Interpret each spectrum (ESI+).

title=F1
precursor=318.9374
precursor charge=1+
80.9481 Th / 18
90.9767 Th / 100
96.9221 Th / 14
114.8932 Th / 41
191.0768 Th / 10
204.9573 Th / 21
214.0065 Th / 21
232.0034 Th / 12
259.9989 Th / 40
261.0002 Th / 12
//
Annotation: Likely inorganic or metal-containing ion. A better scan would help confirm this. Estimated probability 0.78. Elutes at 0.3 min.

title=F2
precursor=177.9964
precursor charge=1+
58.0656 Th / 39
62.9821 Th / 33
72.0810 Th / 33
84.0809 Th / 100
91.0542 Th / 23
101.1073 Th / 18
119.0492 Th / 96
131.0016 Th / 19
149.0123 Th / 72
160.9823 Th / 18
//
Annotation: Formula: undetermined. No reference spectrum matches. Elutes at 0.3 min.

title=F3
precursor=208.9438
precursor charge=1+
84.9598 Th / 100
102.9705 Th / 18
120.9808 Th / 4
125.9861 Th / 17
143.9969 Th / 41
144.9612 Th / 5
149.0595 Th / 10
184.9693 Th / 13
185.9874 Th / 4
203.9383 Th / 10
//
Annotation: Likely inorganic or metal-containing ion. Estimated probability 0.80. Elutes at 1.7 min.

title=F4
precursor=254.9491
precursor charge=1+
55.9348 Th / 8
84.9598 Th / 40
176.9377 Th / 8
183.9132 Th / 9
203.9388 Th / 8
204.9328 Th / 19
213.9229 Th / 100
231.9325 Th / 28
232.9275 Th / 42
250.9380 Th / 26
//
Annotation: Likely inorganic or metal-containing ion. Estimated probability 0.80. Elutes at 1.8 min.

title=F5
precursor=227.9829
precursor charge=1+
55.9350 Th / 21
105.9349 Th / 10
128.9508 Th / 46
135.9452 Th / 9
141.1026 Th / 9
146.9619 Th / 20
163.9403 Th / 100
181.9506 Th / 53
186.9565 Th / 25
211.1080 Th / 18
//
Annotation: Likely inorganic or metal-containing ion. Estimated probability 0.80. Elutes at 2.3 min.

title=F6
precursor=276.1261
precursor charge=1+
93.0699 Th / 33 = C7H9+
135.0802 Th / 55 = C9H11O+
163.0757 Th / 74 = C10H11O2+
172.0970 Th / 16 = C8H14NO3+
181.0859 Th / 51 = C10H13O3+
197.8905 Th / 44
199.0958 Th / 39 = C10H15O4+
215.9017 Th / 17
253.8806 Th / 100
259.0996 Th / 40 = C12H19O4S+
//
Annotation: Likely formula C12H18O4S ([M+NH4]+, ion C12H22NO4S+). A better scan would help confirm this. Estimated probability 0.85. Elutes at 2.5 min.

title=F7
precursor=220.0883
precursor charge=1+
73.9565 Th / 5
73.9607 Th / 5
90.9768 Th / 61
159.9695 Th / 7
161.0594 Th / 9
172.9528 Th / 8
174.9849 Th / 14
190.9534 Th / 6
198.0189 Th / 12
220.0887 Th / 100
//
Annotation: Ion formula probably C13H15ClN+. This ion alone may not settle the call. Elutes at 2.5 min.

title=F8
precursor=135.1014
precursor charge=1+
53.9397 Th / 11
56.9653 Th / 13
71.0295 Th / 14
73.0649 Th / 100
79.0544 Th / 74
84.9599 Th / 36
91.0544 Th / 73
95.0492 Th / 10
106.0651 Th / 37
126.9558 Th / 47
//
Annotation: Likely formula C6H14O3 ([M+H]+, ion C6H15O3+). Elutes at 2.6 min.

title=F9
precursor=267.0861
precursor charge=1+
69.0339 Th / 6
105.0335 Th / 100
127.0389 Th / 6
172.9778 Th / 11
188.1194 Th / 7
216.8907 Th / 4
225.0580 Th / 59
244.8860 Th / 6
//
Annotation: Precursor loses C6H10O5 to 105.0335. Formula: undetermined. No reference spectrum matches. Elutes at 3.7 min.

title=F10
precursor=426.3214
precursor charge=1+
107.0853 Th / 16 = C8H11+
159.1174 Th / 15 = C12H15+
207.1383 Th / 8 = C13H19O2+
245.0463 Th / 21
261.1851 Th / 9
267.0676 Th / 46
285.0797 Th / 16
349.1456 Th / 12
355.2625 Th / 58 = C24H35O2+
373.2742 Th / 100 = C24H37O3+
//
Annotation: [M+NH4]+ of C24H40O5; a weak lead is cholic acid, CC(CCC(=O)O)C1CCC2C3C(O)CC4CC(O)CCC4(C)C3CC(O)C12C or something close to it. Estimated probability 0.58. Elutes at 4.4 min.
Chance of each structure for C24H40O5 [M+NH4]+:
- 0.23 cholic acid, CC(CCC(=O)O)C1CCC2C3C(O)CC4CC(O)CCC4(C)C3CC(O)C12C
- 0.11 Muricholic acid, CC(CCC(=O)O)C1CCC2C3C(O)C(O)C4CC(O)CCC4(C)C3CCC12C
- 0.05 1,3,12-Trihydroxycholan-24-oic acid, CC(CCC(=O)O)C1CCC2C3CCC4CC(O)CC(O)C4(C)C3CC(O)C12C
- 0.03 CC(CCC(=O)O)C1CCC2C3C(O)CC4(O)CCCCC4(C)C3CC(O)C12C
- 0.58 other

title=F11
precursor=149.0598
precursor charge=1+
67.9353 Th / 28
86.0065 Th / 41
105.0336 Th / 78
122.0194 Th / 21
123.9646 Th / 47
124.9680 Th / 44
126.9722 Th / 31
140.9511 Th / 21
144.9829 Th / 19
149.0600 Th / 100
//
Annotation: Ion formula probably C9H9O2+. Much of the strong signal is not assigned to this ion. Elutes at 5.7 min.

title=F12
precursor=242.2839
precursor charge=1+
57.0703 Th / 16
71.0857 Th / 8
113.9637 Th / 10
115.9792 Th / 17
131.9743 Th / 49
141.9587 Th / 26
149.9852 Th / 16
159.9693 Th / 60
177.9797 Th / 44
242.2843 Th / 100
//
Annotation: Composition C16H36N+; not identified further. Much of the strong signal is not assigned to this ion. Elutes at 6.1 min.

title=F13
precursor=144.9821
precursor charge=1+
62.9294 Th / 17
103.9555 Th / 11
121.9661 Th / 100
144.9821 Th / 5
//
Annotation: Likely inorganic or metal-containing ion. Estimated probability 0.80. Elutes at 6.5 min.

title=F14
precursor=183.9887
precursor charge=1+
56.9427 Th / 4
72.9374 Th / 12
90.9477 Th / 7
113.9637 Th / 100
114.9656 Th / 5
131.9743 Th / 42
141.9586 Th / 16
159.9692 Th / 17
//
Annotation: Likely inorganic or metal-containing ion. Estimated probability 0.80. Elutes at 6.8 min.

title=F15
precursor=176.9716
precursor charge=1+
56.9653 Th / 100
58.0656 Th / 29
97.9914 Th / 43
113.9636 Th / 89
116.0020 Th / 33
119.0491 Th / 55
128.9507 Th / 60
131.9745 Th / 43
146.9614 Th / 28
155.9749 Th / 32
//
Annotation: Likely inorganic or metal-containing ion. A better scan would help confirm this. Estimated probability 0.78. Elutes at 6.8 min.

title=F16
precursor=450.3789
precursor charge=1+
57.0342 Th / 25 = C3H5O+
75.0442 Th / 43 = C3H7O2+
81.0701 Th / 40 = C6H9+
83.0856 Th / 47 = C6H11+
90.9766 Th / 100
95.0857 Th / 75 = C7H11+
97.1010 Th / 57 = C7H13+
109.1014 Th / 43 = C8H13+
111.1169 Th / 35 = C8H15+
123.1169 Th / 44 = C9H15+
//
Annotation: Likely formula C24H48O6 ([M+NH4]+, ion C24H52NO6+). Estimated probability 0.93. Elutes at 7.0 min.

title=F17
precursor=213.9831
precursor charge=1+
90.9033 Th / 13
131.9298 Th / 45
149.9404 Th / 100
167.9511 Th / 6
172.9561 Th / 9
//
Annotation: Likely inorganic or metal-containing ion. Estimated probability 0.80. Elutes at 7.5 min.

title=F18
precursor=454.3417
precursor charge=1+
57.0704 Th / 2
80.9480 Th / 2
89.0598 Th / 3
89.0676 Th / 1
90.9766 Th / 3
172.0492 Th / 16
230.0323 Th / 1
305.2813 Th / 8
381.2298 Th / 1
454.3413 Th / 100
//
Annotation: Formula: undetermined. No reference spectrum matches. Elutes at 8.4 min.

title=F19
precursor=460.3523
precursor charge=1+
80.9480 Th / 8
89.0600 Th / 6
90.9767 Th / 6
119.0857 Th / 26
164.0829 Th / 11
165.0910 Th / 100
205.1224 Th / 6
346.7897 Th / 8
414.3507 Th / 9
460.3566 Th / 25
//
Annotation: Ranked ion formulas (unconfirmed): C27H46N3O3+ (61% of fragment height). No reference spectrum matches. Elutes at 8.4 min.

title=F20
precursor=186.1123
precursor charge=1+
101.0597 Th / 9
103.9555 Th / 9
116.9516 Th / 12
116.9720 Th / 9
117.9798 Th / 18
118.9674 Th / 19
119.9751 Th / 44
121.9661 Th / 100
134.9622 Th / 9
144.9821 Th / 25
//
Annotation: Likely inorganic or metal-containing ion. Estimated probability 0.80. Elutes at 8.4 min.

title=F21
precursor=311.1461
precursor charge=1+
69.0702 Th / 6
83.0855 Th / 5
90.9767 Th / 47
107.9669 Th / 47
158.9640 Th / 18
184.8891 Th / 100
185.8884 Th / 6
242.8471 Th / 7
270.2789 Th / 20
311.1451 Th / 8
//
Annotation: Ion formula probably C14H24NaO6+. The call may need more than this one scan. Much of the strong signal is not assigned to this ion. Elutes at 8.7 min.

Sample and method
Species: Mus musculus
Acquired on: Q Exactive
Preparation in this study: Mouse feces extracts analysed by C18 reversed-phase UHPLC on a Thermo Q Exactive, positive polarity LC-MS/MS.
Run details: material: feces; genotype: wild type; medium: high-fat diet
Data set: SEED - Fpr1
